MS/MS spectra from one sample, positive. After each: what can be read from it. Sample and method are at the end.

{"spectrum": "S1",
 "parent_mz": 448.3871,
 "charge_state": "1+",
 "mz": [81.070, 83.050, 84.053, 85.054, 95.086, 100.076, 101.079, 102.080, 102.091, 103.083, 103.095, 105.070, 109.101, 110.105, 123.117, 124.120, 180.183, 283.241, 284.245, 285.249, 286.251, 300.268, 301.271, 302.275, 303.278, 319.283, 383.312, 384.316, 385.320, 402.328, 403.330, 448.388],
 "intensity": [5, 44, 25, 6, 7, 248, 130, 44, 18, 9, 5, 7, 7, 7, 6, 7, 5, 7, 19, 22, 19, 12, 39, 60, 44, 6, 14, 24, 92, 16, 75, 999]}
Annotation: Neutral losses: C2H7N to 403.330. Low-mass fragments fit 102.091 C5H12NO+, 100.076 C5H10NO+. Formula: undetermined. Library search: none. RT 330 s.

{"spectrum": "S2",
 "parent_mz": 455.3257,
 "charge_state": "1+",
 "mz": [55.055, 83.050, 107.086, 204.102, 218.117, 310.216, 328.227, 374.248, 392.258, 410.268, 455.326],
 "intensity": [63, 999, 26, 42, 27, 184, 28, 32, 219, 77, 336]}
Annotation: Likely formula C28H42N2O3 ([M+H]+, ion C28H43N2O3+). Likely class: Steroids and steroid derivatives. RT 332 s.
Fragment ions: 455.326 C28H43N2O3+ (precursor) | 410.268 C26H36NO3+ | 392.258 C26H34NO2+ | 310.216 C21H28NO+ | 204.102 C12H14NO2+ | 83.050 C5H7O+ | 55.055 C4H7+

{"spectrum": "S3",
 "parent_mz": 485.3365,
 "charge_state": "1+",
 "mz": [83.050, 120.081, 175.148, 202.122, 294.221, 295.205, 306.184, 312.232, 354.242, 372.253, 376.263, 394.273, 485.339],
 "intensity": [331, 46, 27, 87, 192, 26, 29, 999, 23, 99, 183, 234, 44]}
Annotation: Tentative composition C29H45N2O4+. RT 332 s.
Fragment ions: 485.339 C29H45N2O4+ (precursor) | 394.273 C26H36NO2+ | 376.263 C26H34NO+ | 372.253 C23H34NO3+ | 312.232 C21H30NO+ | 294.221 C21H28N+ | 202.122 C13H16NO+ | 120.081 C8H10N+ | 83.050 C5H7O+

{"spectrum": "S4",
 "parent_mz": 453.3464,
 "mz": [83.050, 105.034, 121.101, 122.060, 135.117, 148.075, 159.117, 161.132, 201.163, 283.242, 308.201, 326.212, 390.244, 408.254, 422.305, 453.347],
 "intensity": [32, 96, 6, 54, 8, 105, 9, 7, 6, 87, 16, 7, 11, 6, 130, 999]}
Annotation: Tentative composition C29H45N2O2+. RT 332 s.
Fragment ions: 453.347 C29H45N2O2+ (precursor) | 422.305 C28H40NO2+ | 326.212 C21H28NO2+ | 308.201 C21H26NO+ | 283.242 C21H31+ | 201.163 C15H21+ | 161.132 C12H17+ | 159.117 C12H15+ | 148.075 C9H10NO+ | 135.117 C10H15+ | 122.060 C7H8NO+ | 121.101 C9H13+ | 105.034 C7H5O+ | 83.050 C5H7O+

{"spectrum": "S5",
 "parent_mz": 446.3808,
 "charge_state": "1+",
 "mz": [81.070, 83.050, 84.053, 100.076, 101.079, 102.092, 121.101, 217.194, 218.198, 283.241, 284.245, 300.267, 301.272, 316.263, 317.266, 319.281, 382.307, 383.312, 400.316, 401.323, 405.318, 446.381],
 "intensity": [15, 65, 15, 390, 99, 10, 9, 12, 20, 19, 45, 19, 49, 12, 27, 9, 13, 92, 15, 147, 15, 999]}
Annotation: Likely formula C28H48N2O2 ([M+H]+, ion C28H49N2O2+). Likely class: Steroids and steroid derivatives. The selected precursor is its M+1 isotope peak. RT 333 s.

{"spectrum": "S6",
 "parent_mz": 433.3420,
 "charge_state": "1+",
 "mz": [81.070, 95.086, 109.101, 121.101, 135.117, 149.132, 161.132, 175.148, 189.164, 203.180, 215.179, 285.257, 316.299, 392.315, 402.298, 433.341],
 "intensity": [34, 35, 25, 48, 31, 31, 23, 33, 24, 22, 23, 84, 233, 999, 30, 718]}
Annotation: Tentative composition C26H45N2O3+. RT 334 s.
Fragment ions: 433.341 C26H45N2O3+ (precursor) | 392.315 C24H42NO3+ | 316.299 C22H38N+ | 285.257 C21H33+ | 121.101 C9H13+

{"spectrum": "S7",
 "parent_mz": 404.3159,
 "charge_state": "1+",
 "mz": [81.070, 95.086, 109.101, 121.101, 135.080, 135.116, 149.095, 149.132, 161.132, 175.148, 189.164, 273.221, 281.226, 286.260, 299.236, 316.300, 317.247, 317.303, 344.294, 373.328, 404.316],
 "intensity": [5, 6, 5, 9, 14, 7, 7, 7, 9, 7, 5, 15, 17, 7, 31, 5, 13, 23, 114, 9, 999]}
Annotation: Likely formula C25H41NO3 ([M+H]+, ion C25H42NO3+). Likely class: Steroids and steroid derivatives. RT 334 s.
Fragment ions: 404.316 C25H42NO3+ (precursor) | 344.294 C23H38NO+ | 317.247 C21H33O2+ | 316.300 C22H38N+ | 299.236 C21H31O+ | 273.221 C19H29O+ | 189.164 C14H21+ | 175.148 C13H19+ | 161.132 C12H17+ | 149.132 C11H17+ | 149.095 C10H13O+ | 135.116 C10H15+ | 135.080 C9H11O+ | 121.101 C9H13+ | 109.101 C8H13+ | 95.086 C7H11+ | 81.070 C6H9+

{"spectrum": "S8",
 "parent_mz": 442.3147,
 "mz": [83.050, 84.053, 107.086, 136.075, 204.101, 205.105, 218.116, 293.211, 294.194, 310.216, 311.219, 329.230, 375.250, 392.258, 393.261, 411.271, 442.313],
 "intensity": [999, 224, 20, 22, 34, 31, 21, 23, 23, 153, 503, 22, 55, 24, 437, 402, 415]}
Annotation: Composition C27H41N2O3+; not identified further. The selected precursor is its M+1 isotope peak. RT 334 s.

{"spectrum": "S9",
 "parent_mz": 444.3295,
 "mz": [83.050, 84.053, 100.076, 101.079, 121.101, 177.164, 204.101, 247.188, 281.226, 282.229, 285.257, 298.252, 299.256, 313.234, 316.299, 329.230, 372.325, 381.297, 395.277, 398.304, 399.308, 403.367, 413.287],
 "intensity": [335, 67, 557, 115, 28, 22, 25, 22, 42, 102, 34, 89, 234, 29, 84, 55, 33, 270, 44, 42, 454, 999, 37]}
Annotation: Neutral losses: CH3NO to 399.308. Low-mass fragments fit 100.076 C5H10NO+, 83.050 C5H7O+. Formula: undetermined. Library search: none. RT 335 s.

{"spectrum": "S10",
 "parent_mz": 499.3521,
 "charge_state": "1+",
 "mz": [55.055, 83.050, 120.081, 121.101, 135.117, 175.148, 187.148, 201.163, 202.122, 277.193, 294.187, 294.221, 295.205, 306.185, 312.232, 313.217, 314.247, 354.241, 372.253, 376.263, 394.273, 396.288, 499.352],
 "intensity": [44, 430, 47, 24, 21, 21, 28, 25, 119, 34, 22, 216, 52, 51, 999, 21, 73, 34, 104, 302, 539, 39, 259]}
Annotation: Likely formula C30H46N2O4 ([M+H]+, ion C30H47N2O4+). Likely class: Steroids and steroid derivatives. RT 335 s.
Fragment ions: 499.352 C30H47N2O4+ (precursor) | 394.273 C26H36NO2+ | 372.253 C23H34NO3+ | 314.247 C21H32NO+ | 312.232 C21H30NO+ | 295.205 C21H27O+ | 294.221 C21H28N+ | 202.122 C13H16NO+ | 120.081 C8H10N+ | 83.050 C5H7O+ | 55.055 C4H7+

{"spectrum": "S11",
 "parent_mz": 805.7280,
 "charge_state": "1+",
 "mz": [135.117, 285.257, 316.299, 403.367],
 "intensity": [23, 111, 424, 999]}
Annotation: Likely formula C26H46N2O ([2M+H]+, ion C52H93N4O2+). Likely class: Steroids and steroid derivatives. Another ion of the same compound would help confirm this. RT 335 s.
Fragment ions: 403.367 C26H47N2O+ | 316.299 C22H38N+ | 285.257 C21H33+

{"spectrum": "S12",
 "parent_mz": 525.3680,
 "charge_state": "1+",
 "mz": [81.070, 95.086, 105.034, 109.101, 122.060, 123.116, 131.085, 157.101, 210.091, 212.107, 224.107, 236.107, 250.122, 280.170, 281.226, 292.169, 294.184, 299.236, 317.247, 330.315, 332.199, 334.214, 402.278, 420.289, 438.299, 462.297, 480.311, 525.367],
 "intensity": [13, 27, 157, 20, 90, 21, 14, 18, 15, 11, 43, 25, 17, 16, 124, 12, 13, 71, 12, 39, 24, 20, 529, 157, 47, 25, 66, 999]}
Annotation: Likely formula C32H48N2O4 ([M+H]+, ion C32H49N2O4+). RT 336 s.
Fragment ions: 525.367 C32H49N2O4+ (precursor) | 480.311 C30H42NO4+ | 420.289 C28H38NO2+ | 330.315 C23H40N+ | 299.236 C21H31O+ | 281.226 C21H29+ | 236.107 C16H14NO+ | 224.107 C15H14NO+ | 122.060 C7H8NO+ | 105.034 C7H5O+ | 95.086 C7H11+
Candidates for C32H48N2O4 [M+H]+, with the chance of each: 0.21 CC(=O)OC1C(NC(=O)c2ccccc2)C(O)CC2(C)C3CCC4(C)C(CCC4C(C)N(C)C)C3CCC12 | 0.79 something else

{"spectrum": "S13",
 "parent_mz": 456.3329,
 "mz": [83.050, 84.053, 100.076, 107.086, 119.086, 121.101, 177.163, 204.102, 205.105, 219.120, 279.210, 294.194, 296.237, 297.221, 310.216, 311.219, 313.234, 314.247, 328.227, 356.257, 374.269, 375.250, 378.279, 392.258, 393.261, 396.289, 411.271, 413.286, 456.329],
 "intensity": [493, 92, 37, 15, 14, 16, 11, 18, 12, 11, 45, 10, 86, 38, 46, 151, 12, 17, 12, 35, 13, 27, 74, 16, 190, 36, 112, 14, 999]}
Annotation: Low-mass fragments fit 100.076 C5H10NO+, 83.050 C5H7O+. Formula: undetermined. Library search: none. RT 337 s.

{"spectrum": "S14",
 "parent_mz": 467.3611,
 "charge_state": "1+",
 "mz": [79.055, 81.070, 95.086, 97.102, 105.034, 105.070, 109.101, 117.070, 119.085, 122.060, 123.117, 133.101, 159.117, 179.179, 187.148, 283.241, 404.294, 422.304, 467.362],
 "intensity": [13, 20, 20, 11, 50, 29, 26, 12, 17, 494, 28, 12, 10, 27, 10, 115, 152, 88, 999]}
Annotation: Likely formula C28H48N2O2 ([M+Na]+, ion C28H48N2NaO2+). Likely class: Steroids and steroid derivatives. Another ion of the same compound would help confirm this. RT 337 s.
Fragment ions: 467.362 C28H48N2NaO2+ (precursor) | 283.241 C21H31+ | 179.179 C13H23+ | 123.117 C9H15+ | 122.060 C7H8NO+ | 109.101 C8H13+ | 105.070 C8H9+ | 105.034 C7H5O+ | 95.086 C7H11+ | 81.070 C6H9+

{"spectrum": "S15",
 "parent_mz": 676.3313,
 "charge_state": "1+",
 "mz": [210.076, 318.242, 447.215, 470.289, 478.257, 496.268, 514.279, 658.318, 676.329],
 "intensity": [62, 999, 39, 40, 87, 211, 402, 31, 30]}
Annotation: Neutral losses: C6H10O5 to 514.279, C6H12O6 to 496.268. Ranked ion formulas (unconfirmed): C35H50NO12+ (score 0.85, explains 85%). The first would be C35H49NO12 as [M+H]+. Assuming C35H50NO12+: main product ions: 514.279 C29H40NO7+, 496.268 C29H38NO6+, 478.257 C29H36NO5+, 318.242 C20H32NO2+, 210.076 C10H12NO4+. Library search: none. RT 338 s.

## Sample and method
Species: Sarcococca ruscifolia
Instrument: Orbitrap Fusion
This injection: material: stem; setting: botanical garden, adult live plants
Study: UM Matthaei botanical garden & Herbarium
